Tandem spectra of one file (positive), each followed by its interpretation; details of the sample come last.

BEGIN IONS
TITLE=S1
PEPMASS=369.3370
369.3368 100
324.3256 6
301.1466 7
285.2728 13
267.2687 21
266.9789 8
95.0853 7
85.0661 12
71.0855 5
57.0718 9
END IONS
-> Tentative composition C23H45O3+. This scan alone may not settle the call. Retention 5.6 min.

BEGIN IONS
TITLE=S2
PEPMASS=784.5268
784.5289 100 C48H70N3O6+ (precursor)
643.4683 3
599.5032 11
219.1736 58 C15H23O+
184.0734 2
END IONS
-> C48H70N3O6+; most likely C48H69N3O6 as [M+H]+. No structure assigned. Retention 5.7 min.
Possible structures for C48H69N3O6 [M+H]+ (probability): 30% Irganox 3114, CC(C)(C)c1cc(Cn2c(=O)n(Cc3cc(C(C)(C)C)c(O)c(C(C)(C)C)c3)c(=O)n(Cc3cc(C(C)(C)C)c(O)c(C(C)(C)C)c3)c2=O)cc(C(C)(C)C)c1O; 70% something else

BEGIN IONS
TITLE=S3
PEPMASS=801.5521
801.5504 98 C48H73N4O6+ (precursor)
784.5260 26 C48H70N3O6+ (NH3 lost)
728.4570 5 C44H62N3O6+ (C4H11N lost)
219.1734 100 C15H23O+
END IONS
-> [M+NH4]+ of C48H69N3O6; best candidate, uncertain: Irganox 3114, CC(C)(C)c1cc(Cn2c(=O)n(Cc3cc(C(C)(C)C)c(O)c(C(C)(C)C)c3)c(=O)n(Cc3cc(C(C)(C)C)c(O)c(C(C)(C)C)c3)c2=O)cc(C(C)(C)C)c1O. Class: Benzene and substituted derivatives. Retention 5.5 min.
Possible structures for C48H69N3O6 [M+NH4]+ (probability): 66% Irganox 3114, CC(C)(C)c1cc(Cn2c(=O)n(Cc3cc(C(C)(C)C)c(O)c(C(C)(C)C)c3)c(=O)n(Cc3cc(C(C)(C)C)c(O)c(C(C)(C)C)c3)c2=O)cc(C(C)(C)C)c1O; 34% something else

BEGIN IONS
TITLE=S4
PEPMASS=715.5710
715.5713 100 C40H80N2O6P+ (precursor)
697.5619 2
574.4915 52 C33H69NO4P+
573.4873 4
184.0723 22 C5H15NO4P+
END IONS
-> Tentatively the lipid SM 35:2;O2 (C40H79N2O6P, [M+H]+). Retention 5.9 min.

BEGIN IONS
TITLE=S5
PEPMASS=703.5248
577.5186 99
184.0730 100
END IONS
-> Ranked ion formulas (unconfirmed): C39H76O8P+ (score 0.49, explains 86%). Retention 6.3 min.

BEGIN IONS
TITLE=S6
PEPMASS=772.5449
772.5417 100 C42H79NO9P+ (precursor)
631.5095 5
629.5397 2
587.5389 4 C39H71O3+
506.2869 2 C24H45NO8P+
434.2685 3 C21H41NO6P+
388.2576 8 C20H39NO4P+
385.2727 14
339.2891 38 C21H39O3+
336.2869 7 C21H38NO2+
END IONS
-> Tentatively the lipid PS O-36:3 (C42H78NO9P, [M+H]+). Retention 6.2 min.

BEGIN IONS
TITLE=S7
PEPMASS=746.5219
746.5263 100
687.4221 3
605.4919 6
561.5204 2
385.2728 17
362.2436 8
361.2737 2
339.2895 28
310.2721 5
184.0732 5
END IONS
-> Ranked ion formulas (unconfirmed): C43H72NO9+ (score 0.29, explains 86%). Retention 6.1 min.

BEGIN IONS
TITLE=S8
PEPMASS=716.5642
698.5580 66 C40H76NO8+ (H2O lost)
601.5211 8 C39H69O4+
575.4953 100
574.4940 16 C37H66O4+•
573.4860 9 C37H65O4+
536.5039 27 C34H66NO3+
518.4882 27 C34H64NO2+
264.2687 6 C18H34N+
236.2358 8 C16H30N+
184.0729 12 C9H12O4+•
END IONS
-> The ion is C40H78NO9+. Retention 6.0 min.

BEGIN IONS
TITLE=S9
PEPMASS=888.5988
888.5898 38 C47H87NO12P+ (precursor)
871.5692 49 C47H84O12P+ (NH3 lost)
806.5061 7
611.5391 100 C41H71O3+
END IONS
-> C47H87NO12P+; most likely C47H83O12P as [M+NH4]+. No structure assigned. Class: Glycerophospholipids. Retention 5.7 min.

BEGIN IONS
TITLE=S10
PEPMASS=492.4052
492.4045 100 C30H54NO4+ (precursor)
474.4581 4
447.3787 3
447.3474 22 C28H47O4+ (C2H7N lost)
429.3765 17
391.2887 6
307.1871 3
264.2681 14 C18H34N+
149.0243 4
102.1274 61
END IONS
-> Tentative composition C30H54NO4+. This scan alone may not settle the call. Retention 5.5 min.

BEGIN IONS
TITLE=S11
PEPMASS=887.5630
887.5641 96 C47H84O13P+ (precursor)
827.4841 13
807.6755 4
807.6434 5
789.6360 19
740.4864 4
740.4609 5
702.5483 16
627.5317 100 C41H71O4+
341.3034 4
END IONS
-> C47H84O13P+; most likely C47H83O13P as [M+H]+. No structure assigned. Class: Glycerophospholipids. Retention 5.9 min.

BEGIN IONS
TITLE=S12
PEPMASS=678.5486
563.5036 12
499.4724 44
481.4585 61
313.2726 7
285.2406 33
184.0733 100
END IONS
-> Ranked ion formulas (unconfirmed): C37H76NO9+ (score 0.44, explains 100%). Retention 6.2 min.

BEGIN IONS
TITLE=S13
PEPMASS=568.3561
568.3527 18 C34H51NO4P+ (precursor)
551.3299 100 C34H48O4P+ (NH3 lost)
495.2649 37 C30H40O4P+ (C4H11N lost)
439.2035 45 C26H32O4P+
383.1396 14 C22H24O4P+
327.0765 5 C18H16O4P+
END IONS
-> C34H51NO4P+; most likely C34H47O4P as [M+NH4]+. No structure assigned. Retention 5.7 min.
Possible structures for C34H47O4P [M+NH4]+ (probability): 22% bis(2,4-ditert-butylphenyl) phenyl phosphate, CC(C)(C)c1ccc(OP(=O)(Oc2ccccc2)Oc2ccc(C(C)(C)C)cc2C(C)(C)C)c(C(C)(C)C)c1; 12% CC(C)(C)c1ccc(OP(=O)(Oc2ccc(C(C)(C)C)cc2)Oc2ccc(C(C)(C)C)cc2C(C)(C)C)cc1 (in silico); 66% something else

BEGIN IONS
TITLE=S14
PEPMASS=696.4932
696.4896 100 C39H71NO7P+ (precursor)
678.4894 3
555.4759 7 C37H63O3+
553.5094 6
551.5200 1
430.2272 2
390.2784 16 C20H41NO4P+
307.2256 21 C19H31O3+
231.1772 1
215.1793 1 C16H23+
END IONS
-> Tentatively the lipid PE O-34:5 (C39H70NO7P, [M+H]+). Retention 6.2 min.

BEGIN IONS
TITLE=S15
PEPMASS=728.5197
728.5183 100 C38H76NNaO8P+ (precursor)
726.1917 1
669.4454 18 C35H67NaO8P+ (C3H9N lost)
545.4533 10
523.4711 5
146.9811 3 C2H5NaO4P+
END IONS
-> C38H76NNaO8P+; most likely C38H76NO8P as [M+Na]+. No structure assigned. Retention 6.1 min.

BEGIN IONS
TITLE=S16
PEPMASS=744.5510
744.5535 100 C41H79NO8P+ (precursor)
727.5274 8 C41H76O8P+ (NH3 lost)
603.5330 5 C39H71O4+
601.5187 70 C39H69O4+
339.2903 3
184.0726 14 C5H15NO4P+
END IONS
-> Tentative composition C41H79NO8P+. Class: Glycerophospholipids. Retention 6.0 min.

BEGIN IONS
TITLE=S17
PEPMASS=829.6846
829.6758 100 C47H94N2O7P+ (precursor)
811.6730 2 C47H92N2O6P+ (H2O lost)
770.4847 1
184.0728 18 C5H15NO4P+
END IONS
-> Tentative composition C47H94N2O7P+. This scan alone may not settle the call. Retention 5.9 min.

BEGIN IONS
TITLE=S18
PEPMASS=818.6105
800.6047 3
760.5726 62 C46H81O6P+•
759.5663 5 C46H80O6P+ (C2H5NO lost)
677.5393 46
676.5354 6
675.5333 3
633.5707 100
632.5674 19
631.5601 13
184.0732 13 C5H15NO4P+
END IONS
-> Tentative composition C48H85NO7P+. This scan alone may not settle the call. Retention 6.5 min.

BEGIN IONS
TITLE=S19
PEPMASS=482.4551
465.4444 9
465.3996 6
465.3809 5
464.4475 100 C30H58NO2+ (H2O lost)
447.4173 10 C30H55O2+ (H2O + NH3 lost)
446.4366 13 C30H56NO+ (2 H2O lost)
441.2943 6
282.2753 16
264.2685 79 C18H34N+
252.2661 12
END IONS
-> Tentatively the lipid Cer 30:1;O2 (C30H59NO3, [M+H]+). Retention 5.6 min.

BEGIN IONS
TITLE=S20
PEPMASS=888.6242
870.5969 3
828.4955 7
808.6619 30 C48H90NO8+ (SO3 lost)
790.6507 100 C48H88NO7+ (H2O4S lost)
741.4854 3
703.5632 6
628.6000 23
610.5946 10
585.5188 7 C39H69O3+
262.2513 8 C18H32N+
END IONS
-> Tentatively the lipid SHexCer 42:3;O2 (C48H89NO11S, [M+H]+). Retention 6.4 min.

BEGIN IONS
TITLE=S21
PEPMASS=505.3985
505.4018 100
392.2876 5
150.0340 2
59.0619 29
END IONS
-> Tentative composition C30H53N2O4+. Another ion of the same compound would help confirm this. Retention 5.6 min.

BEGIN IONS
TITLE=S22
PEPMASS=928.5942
928.5924 33 C49H87NO13P+ (precursor)
911.5630 20 C49H84O13P+ (NH3 lost)
651.5348 100
END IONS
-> Tentatively the lipid PI 40:6 (C49H83O13P, [M+NH4]+). Retention 5.8 min.

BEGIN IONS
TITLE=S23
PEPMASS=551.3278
551.3270 100 C34H48O4P+ (precursor)
495.2656 51 C30H40O4P+ (C4H8 lost)
439.2029 71 C26H32O4P+
383.1401 26 C22H24O4P+
327.0770 19 C18H16O4P+
END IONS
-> [M+H]+ of C34H47O4P; best candidate, uncertain: bis(2,4-ditert-butylphenyl) phenyl phosphate, CC(C)(C)c1ccc(OP(=O)(Oc2ccccc2)Oc2ccc(C(C)(C)C)cc2C(C)(C)C)c(C(C)(C)C)c1. Class: Organic phosphoric acids and derivatives. Retention 5.7 min.
Possible structures for C34H47O4P [M+H]+ (probability): 55% bis(2,4-ditert-butylphenyl) phenyl phosphate, CC(C)(C)c1ccc(OP(=O)(Oc2ccccc2)Oc2ccc(C(C)(C)C)cc2C(C)(C)C)c(C(C)(C)C)c1; 45% something else

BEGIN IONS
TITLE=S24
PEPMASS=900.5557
900.5520 100 C45H84NNaO13P+ (precursor)
897.6751 1
841.4788 11 C42H75NaO13P+ (C3H9N lost)
717.4838 11
695.5002 1
603.5366 1
601.5157 2
531.2164 1
END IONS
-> Tentative composition C45H84NNaO13P+. Another ion of the same compound would help confirm this. Retention 5.7 min.

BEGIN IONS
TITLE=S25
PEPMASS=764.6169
764.6117 100 C42H87NO8P+ (precursor)
747.6271 1
747.5977 1
729.6077 1
721.4687 1
706.5374 6 C38H77NO8P+ (C4H10 lost)
623.4967 23 C34H72O7P+
601.5178 1 C39H69O4+
579.5266 5
184.0719 16 C5H15NO4P+
END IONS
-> Tentatively the lipid PC O-34:0;O (C42H86NO8P, [M+H]+). Retention 6.6 min.

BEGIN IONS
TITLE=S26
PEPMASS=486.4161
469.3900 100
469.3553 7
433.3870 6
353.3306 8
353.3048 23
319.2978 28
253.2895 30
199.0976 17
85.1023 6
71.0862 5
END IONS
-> Ranked ion formulas (unconfirmed): C28H56NO5+ (score 0.81, explains 52%). If right, neutral C28H52O5, [M+NH4]+. Assuming C28H56NO5+: fragments: 469.3900 C28H53O5+, 433.3870 C25H53O5+, 353.3048 C22H41O3+, 253.2895 C18H37+, 71.0862 C5H11+. Losses from the precursor: NH3 to 469.3900. Retention 5.9 min.

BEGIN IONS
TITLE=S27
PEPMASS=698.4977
698.4998 53 C42H68NO7+ (precursor)
681.4718 100 C42H65O7+ (NH3 lost)
547.3995 5 C33H55O6+
413.3260 3
119.0854 18 C9H11+
END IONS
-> Tentative composition C42H68NO7+. Retention 6.2 min.
Possible structures for C42H64O7 [M+NH4]+ (probability): 14% CCCCCCCCCCCCCCCCCC(=O)OCC(O)C1OC(c2ccc(C)c(C)c2)OC2COC(c3ccc(C)c(C)c3)OC21; 86% something else

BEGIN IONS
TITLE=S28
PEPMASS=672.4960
672.4949 100 C37H71NO7P+ (precursor)
654.4880 2 C37H69NO6P+ (H2O lost)
531.4759 16 C35H63O3+
509.4489 3
408.2411 2
388.2607 19 C20H39NO4P+
362.2432 4 C18H37NO4P+
311.2581 8 C19H35O3+
285.2406 27 C17H33O3+
211.2057 1 C14H27O+
END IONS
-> Tentatively the lipid PE O-32:3 (C37H70NO7P, [M+H]+). Retention 6.1 min.

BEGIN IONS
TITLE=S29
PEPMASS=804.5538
804.5517 100 C44H80NNaO8P+ (precursor)
745.4748 14 C41H71NaO8P+ (C3H9N lost)
621.4841 13
619.5551 1
605.5460 2
184.0723 2
END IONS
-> C44H80NNaO8P+; most likely C44H80NO8P as [M+Na]+. No structure assigned. Class: Glycerophospholipids. Retention 6.4 min.

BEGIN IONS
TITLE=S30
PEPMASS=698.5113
698.5111 100 C39H73NO7P+ (precursor)
680.5010 2 C39H71NO6P+ (H2O lost)
557.4913 19 C37H65O3+
434.2646 2 C21H41NO6P+
432.2527 1
390.2775 10 C20H41NO4P+
388.2608 20 C20H39NO4P+
337.2741 1
311.2577 34 C19H35O3+
309.2420 17 C19H33O3+
END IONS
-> Tentatively the lipid PE O-34:4 (C39H72NO7P, [M+H]+). Retention 6.3 min.

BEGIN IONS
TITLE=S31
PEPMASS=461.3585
461.3616 100 C29H49O4+ (precursor)
444.4079 8
303.1972 11
294.2909 8
289.1800 17 C18H25O3+
155.1794 8 C11H23+
149.0228 40 C8H5O3+
141.1640 7 C10H21+
85.1023 10
71.0869 11
END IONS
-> Tentative composition C29H49O4+. This scan alone may not settle the call. Retention 5.8 min.
Possible structures for C29H48O4 [M+H]+ (probability): 8% 1-O-decyl 2-O-undecyl benzene-1,2-dicarboxylate, CCCCCCCCCCCOC(=O)c1ccccc1C(=O)OCCCCCCCCCC; 5% CC(C)CCCCCCCCOC(=O)c1ccccc1C(=O)OCCCCCCCC(C)C; 4% 2-O-(8-methylnonyl) 1-O-undecyl benzene-1,2-dicarboxylate, CCCCCCCCCCCOC(=O)c1ccccc1C(=O)OCCCCCCCC(C)C; 3% 2-(19-methylicosoxycarbonyl)benzoic acid, CC(C)CCCCCCCCCCCCCCCCCCOC(=O)c1ccccc1C(=O)O; 80% something else

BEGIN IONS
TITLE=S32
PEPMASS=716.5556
716.5534 100 C40H79NO7P+ (precursor)
575.5035 30 C37H67O4+
184.0727 20 C5H15NO4P+
END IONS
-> C40H79NO7P+; most likely C40H78NO7P as [M+H]+. No structure assigned. Class: Glycerophospholipids. Retention 6.6 min.

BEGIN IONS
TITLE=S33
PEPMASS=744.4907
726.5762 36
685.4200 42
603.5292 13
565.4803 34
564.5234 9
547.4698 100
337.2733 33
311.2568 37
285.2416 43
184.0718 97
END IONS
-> Ranked ion formulas (unconfirmed): C41H72NNaO7P+ (score 0.28, explains 86%). Losses from the precursor: C3H9N to 685.4200. Retention 6.1 min.

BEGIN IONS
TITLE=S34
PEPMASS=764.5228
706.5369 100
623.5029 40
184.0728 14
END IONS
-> Tentative composition C43H75NO8P+. Retention 6.1 min.

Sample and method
Organism or sample type: Mus musculus
Strain: C57BL/6
Treatment: control diet
Material: sciatic nerve
Time: 16 weeks of age
Project: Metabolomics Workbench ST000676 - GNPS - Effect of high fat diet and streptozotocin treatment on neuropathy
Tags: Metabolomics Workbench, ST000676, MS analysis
